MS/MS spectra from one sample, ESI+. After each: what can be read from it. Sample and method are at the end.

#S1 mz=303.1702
**top** 90.9766 243.1490 [C15H19N2O+ loss of C2H4O2] 303.1701 [precursor]
**high** 180.1021 [C10H14NO2+ loss of C7H9NO]
**mid** 69.0702 [C5H9+] 95.0855 [C7H11+] 99.0441 [C5H7O2+] 99.0804 [C6H11O+] 101.0597 [C5H9O2+] 113.0597 [C6H9O2+ loss of C11H14N2O] 123.0806 [C8H11O+ loss of C9H12N2O2] 124.0758 [C7H10NO+ loss of C10H13NO2] 159.0918 [C10H11N2+ loss of C7H12O3] 166.0862 [C9H12NO2+ loss of C8H11NO] 167.1069 [C10H15O2+ loss of C7H8N2O] 188.0704 [C11H10NO2+ loss of C6H13NO] 244.1525 285.1599 [C17H21N2O2+ loss of H2O]
**low** 81.0701 [C6H9+] 89.0490 141.0910 [C8H13O2+ loss of C9H10N2O] 149.0599 [C9H9O2+ loss of C8H14N2O]
Call: C17H23N2O3+; most likely C17H22N2O3 as [M+H]+. No structure assigned. RT 4.0 min.
Candidates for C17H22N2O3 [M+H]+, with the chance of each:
0.28 CCC1=C(C)C(=O)NC1=Cc1[nH]c(C)c(CCC(=O)O)c1C
0.72 none of these

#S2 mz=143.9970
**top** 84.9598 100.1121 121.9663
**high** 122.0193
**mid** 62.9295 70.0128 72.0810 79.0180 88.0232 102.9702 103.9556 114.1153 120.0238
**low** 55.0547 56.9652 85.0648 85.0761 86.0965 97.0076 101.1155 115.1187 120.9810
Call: Low-mass fragments fit 79.0180 C5H3O+. RT 4.0 min.

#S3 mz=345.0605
**top** 345.0603 [precursor]
**high** 330.0370 [C16H10O8+•]
**mid** 80.9479 90.9766 331.0401
**low** 111.0803 145.1014 176.1341 196.9743 275.2015
Call: C17H13O8+; most likely C17H12O8 as [M+H]+. No structure assigned. This scan alone may not settle the call. RT 4.0 min.
Candidates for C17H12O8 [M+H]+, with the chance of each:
0.18 COc1cc2c(=O)oc3c(OC)c(O)cc4c(=O)oc(c1OC)c2c34
0.03 COc1c(O)cc2oc(-c3ccc4c(c3)OCO4)c(O)c(=O)c2c1O (in silico)
0.03 5,3',4'-Trihydroxy-3-methoxy-6,7-methylenedioxyflavone, COc1c(-c2ccc(O)c(O)c2)oc2cc3c(c(O)c2c1=O)OCO3
0.76 none of these

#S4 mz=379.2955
**top** 72.0810 [C4H10N+] 379.2953 [precursor]
**high** 112.0759 [C6H10NO+] 215.0708
**mid** 67.0546 [C5H7+] 69.0702 [C5H9+] 70.0655 [C4H8N+] 81.0700 [C6H9+] 86.0966 [C5H12N+] 90.9766 93.0697 [C7H9+] 95.0855 [C7H11+] 107.0857 [C8H11+] 109.1011 [C8H13+] 121.0650 [C8H9O+] 121.1009 [C9H13+] 169.0647 [C12H9O+] 194.1179 [C11H16NO2+ loss of C11H23NO] 300.1594 344.2578 [C22H34NO2+ loss of H2O + NH3] 361.2848 [C22H37N2O2+ loss of H2O] 362.2687 [C22H36NO3+ loss of NH3]
Call: C22H39N2O3+; most likely C22H38N2O3 as [M+H]+. No structure assigned. RT 3.8 min.

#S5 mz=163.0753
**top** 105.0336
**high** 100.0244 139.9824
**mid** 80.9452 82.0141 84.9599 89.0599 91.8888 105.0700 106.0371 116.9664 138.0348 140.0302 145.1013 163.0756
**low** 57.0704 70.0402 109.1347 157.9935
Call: The ion is C10H11O2+. May be an in-source fragment. RT 3.9 min.

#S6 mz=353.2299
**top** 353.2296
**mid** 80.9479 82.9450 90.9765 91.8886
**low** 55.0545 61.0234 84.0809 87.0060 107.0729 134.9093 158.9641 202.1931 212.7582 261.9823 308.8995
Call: Low-mass fragments fit 84.0809 C5H10N+, 55.0545 C4H7+. Often a marker: 84.0809 (lysine or pipecolate immonium); isomers are possible. RT 3.9 min.

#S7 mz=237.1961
**top** 237.1960 [precursor]
**high** 166.1227 [C10H16NO+ loss of C4H9N]
**mid** 57.0340 [C3H5O+ loss of C11H20N2] 86.0965 [C5H12N+ loss of C9H13NO] 90.9766 96.0807 [C6H10N+ loss of C8H15NO] 121.1013 [C9H13+ loss of C5H12N2O] 164.1435 [C11H18N+ loss of C3H7NO] 172.9776 181.1702 [C11H21N2+ loss of C3H4O] 196.1334
**low** 89.0598 105.0336 [C7H5O+ loss of C7H20N2] 108.0808 [C7H10N+ loss of C7H15NO] 123.0804 [C8H11O+ loss of C6H14N2] 126.1280 [C8H16N+ loss of C6H9NO] 126.9722 142.1228 [C8H16NO+ loss of C6H9N] 147.0681 163.0755 179.1068 182.1724
Call: Tentative composition C14H25N2O+. RT 4.1 min.

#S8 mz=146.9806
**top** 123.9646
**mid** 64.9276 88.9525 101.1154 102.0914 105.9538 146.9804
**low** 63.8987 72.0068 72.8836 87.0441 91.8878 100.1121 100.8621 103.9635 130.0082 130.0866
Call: Likely inorganic or metal-containing ion. RT 4.1 min.

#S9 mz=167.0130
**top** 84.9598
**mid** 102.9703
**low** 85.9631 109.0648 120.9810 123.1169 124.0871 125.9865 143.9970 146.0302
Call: Likely inorganic or metal-containing ion. RT 4.0 min.

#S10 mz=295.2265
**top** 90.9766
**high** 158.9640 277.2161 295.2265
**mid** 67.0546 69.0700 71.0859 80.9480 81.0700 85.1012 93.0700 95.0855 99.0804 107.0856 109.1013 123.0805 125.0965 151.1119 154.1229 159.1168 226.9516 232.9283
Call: C18H31O3+; most likely C18H30O3 as [M+H]+. No structure assigned. RT 4.1 min.

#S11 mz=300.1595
**top** 112.0758 [C6H10NO+ loss of C12H12O2] 169.0649 [C12H9O+ loss of C6H13NO2] 215.0705 [C13H11O3+ loss of C5H11N]
**high** 86.0965 [C5H12N+] 187.0757 [C12H11O2+ loss of C6H11NO] 300.1594 [precursor]
**mid** 69.0702 [C5H9+] 84.0809 [C5H10N+] 113.0790 131.0494 [C9H7O+ loss of C9H15NO2] 141.0702 [C11H9+ loss of C7H13NO3] 149.0599 [C9H9O2+ loss of C9H13NO] 164.1072 [C10H14NO+ loss of C8H8O2] 170.0682 173.0600 [C11H9O2+ loss of C7H13NO] 197.0602 [C13H9O2+ loss of C5H13NO] 216.0736
**low** 89.0597 123.0441 152.1072 [C9H14NO+ loss of C9H8O2] 188.0790 283.1438
Call: Tentatively O=C(C=CC=CC=Cc1ccc(O)c(O)c1)N1CCCCC1 (C18H21NO3, [M+H]+). RT 4.0 min.
Candidates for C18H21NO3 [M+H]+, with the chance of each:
0.56 O=C(C=CC=CC=Cc1ccc(O)c(O)c1)N1CCCCC1
0.44 none of these

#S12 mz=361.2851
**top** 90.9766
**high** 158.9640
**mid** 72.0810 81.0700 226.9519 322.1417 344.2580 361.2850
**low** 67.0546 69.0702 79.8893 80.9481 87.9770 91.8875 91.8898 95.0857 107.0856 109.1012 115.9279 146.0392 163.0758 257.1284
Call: The ion is C22H37N2O2+. This scan alone may not settle the call. Much of the strong signal is not assigned to this ion. RT 4.0 min.

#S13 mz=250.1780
**top** 89.0597 250.1777 [precursor]
**high** 85.1013 [C6H13+ loss of C7H12NNaO2] 151.0966 154.1230 [C9H16NO+ loss of C4H9NaO] 166.1227 [C10H16NO+ loss of C3H9NaO]
**mid** 59.0496 [C3H7O+ loss of C10H18NNaO] 60.0812 [C3H10N+ loss of C10H15NaO2] 62.0604 [C2H8NO+ loss of C11H17NaO] 80.9479 90.9769 95.0854 [C7H11+ loss of C6H14NNaO2] 99.0439 [C5H7O2+ loss of C8H18NNa] 123.0807 [C8H11O+ loss of C5H14NNaO] 133.0862 143.9388 165.1017 193.8894 213.8114 233.1551 235.1905 238.7823
Call: Tentative composition C13H25NNaO2+. Another ion of the same compound would help confirm this. RT 3.9 min.

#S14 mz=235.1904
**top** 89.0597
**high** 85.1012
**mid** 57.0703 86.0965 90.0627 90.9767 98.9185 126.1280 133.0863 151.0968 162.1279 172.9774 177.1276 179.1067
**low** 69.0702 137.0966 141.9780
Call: Low-mass fragments fit 162.1279 C11H16N+, 151.0968 C6H15O4+, 133.0863 C6H13O3+, 126.1280 C8H16N+, 89.0597 C4H9O2+, 86.0965 C5H12N+, 85.1012 C6H13+, 57.0703 C4H9+. Often a marker: 133.0863 (polyethylene glycol unit), 89.0597 (polyethylene glycol unit); isomers are possible. RT 3.9 min.

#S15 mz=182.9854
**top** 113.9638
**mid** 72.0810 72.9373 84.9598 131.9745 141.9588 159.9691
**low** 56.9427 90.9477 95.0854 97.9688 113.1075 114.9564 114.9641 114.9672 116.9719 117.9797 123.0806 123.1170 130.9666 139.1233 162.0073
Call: Likely inorganic or metal-containing ion. RT 3.8 min.

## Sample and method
Species: Homo sapiens
Mass spectrometer: Q Exactive
Study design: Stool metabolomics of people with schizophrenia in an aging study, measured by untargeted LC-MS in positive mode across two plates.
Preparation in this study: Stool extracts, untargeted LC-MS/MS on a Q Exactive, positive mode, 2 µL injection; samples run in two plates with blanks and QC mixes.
Sample metadata: method: positive mode, Q Exactive; material: stool; clinical group: schizophrenia
Title: Schizophrenia and aging study
Tags: Metabolomics, Stool, LC/MS
